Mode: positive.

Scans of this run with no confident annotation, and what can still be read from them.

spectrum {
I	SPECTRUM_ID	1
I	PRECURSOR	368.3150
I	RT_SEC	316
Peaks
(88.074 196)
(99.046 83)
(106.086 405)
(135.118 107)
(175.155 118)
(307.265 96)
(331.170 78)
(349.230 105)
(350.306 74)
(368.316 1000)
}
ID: Likely the lipid FA 18:2 amide of diethanolamine (C22H41NO3, [M+H]+).

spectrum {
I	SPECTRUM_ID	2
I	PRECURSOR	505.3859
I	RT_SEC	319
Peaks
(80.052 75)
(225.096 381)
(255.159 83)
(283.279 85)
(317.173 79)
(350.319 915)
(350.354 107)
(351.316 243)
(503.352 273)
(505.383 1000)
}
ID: No formula scored well. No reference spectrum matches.

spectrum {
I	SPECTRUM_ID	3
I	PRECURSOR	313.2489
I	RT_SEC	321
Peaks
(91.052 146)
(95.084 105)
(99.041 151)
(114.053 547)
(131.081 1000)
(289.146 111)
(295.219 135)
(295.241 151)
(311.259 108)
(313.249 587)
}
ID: Tentative composition C17H33N2O3+.

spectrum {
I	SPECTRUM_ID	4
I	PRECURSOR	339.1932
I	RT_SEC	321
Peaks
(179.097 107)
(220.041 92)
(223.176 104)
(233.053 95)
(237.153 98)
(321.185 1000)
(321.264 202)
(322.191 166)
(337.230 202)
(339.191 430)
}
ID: Ion C20H28NaO3+, likely [M+Na]+ of C20H28O3; structure open.

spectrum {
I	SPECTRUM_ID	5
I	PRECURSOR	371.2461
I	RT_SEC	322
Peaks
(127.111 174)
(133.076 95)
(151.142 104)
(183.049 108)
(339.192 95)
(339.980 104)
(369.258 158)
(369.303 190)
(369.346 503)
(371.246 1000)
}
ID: Small ions: 133.076 C8H9N2+. No formula scored well. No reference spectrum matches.

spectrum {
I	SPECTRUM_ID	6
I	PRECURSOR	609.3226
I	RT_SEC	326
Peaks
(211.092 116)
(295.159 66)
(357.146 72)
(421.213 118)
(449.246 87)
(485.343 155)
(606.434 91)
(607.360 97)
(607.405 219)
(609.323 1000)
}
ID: Tentative composition C30H50NaO11+. This ion alone may not settle the call.

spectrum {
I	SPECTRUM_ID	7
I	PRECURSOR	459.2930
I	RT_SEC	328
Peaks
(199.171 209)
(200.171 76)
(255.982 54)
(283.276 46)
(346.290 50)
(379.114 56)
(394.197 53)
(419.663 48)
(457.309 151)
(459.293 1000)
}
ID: Tentative composition C22H44NaO8+.

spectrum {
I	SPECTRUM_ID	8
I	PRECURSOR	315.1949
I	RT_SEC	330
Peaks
(171.083 76)
(175.115 64)
(187.111 537) (C13H15O+)
(188.118 158)
(199.113 113)
(209.132 58) (C16H17+)
(213.127 94) (C15H17O+)
(227.143 117) (C16H19O+ (loss of C4H8O2))
(313.241 68)
(315.196 1000)
}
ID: Tentatively CC(C)c1ccc2c(c1)C(=O)CC1C(C)(C(=O)O)CCCC21C or a related isomer (C20H26O3, [M+H]+).
Ranked candidates for C20H26O3 [M+H]+: CC(C)c1ccc2c(c1)C(=O)CC1C(C)(C(=O)O)CCCC21C: 45%; CC(C)c1ccc2c(c1)C(=O)CC1C(C)(OC=O)CCCC21C: 5%; other: 50%

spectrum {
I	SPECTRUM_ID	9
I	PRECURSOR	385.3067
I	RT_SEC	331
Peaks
(113.069 256)
(114.055 333) (C5H8NO2+)
(130.101 310)
(131.080 700) (C5H11N2O2+)
(299.040 118)
(365.277 162)
(367.296 1000) (C21H39N2O3+ (loss of H2O))
(368.303 165)
(383.254 121)
(385.306 269) (C21H41N2O4+ (precursor))
}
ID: Tentative composition C21H41N2O4+.

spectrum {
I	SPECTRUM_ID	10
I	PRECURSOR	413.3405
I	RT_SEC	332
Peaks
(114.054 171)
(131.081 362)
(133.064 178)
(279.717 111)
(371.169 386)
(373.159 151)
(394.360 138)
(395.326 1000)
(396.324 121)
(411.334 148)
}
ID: Tentative composition C28H45O2+.

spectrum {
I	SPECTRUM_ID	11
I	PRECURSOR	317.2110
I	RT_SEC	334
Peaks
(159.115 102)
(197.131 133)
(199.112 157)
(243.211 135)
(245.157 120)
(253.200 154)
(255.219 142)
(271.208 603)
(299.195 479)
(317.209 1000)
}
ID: Composition C20H29O3+; not identified further.

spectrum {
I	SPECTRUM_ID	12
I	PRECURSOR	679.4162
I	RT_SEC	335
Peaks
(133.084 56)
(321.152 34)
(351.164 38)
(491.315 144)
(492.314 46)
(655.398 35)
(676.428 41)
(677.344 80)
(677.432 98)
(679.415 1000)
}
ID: Tentative composition C39H60NaO8+. A better scan would help confirm this.

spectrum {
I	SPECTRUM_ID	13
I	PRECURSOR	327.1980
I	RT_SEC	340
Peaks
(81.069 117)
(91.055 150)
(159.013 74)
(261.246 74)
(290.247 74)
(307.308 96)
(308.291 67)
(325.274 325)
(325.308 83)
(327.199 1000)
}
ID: Tentative composition C18H31O3S+. A better scan would help confirm this.

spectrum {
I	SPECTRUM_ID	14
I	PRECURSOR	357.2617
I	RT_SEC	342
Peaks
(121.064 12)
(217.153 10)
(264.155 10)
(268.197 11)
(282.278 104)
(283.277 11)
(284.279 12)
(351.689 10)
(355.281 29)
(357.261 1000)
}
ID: Composition C18H38NaO5+; not identified further. This ion alone may not settle the call.

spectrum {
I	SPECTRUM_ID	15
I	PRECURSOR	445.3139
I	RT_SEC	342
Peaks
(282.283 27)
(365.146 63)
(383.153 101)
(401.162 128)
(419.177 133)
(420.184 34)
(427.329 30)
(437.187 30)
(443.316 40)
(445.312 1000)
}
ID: Tentative composition C22H46NaO7+. This ion alone may not settle the call.
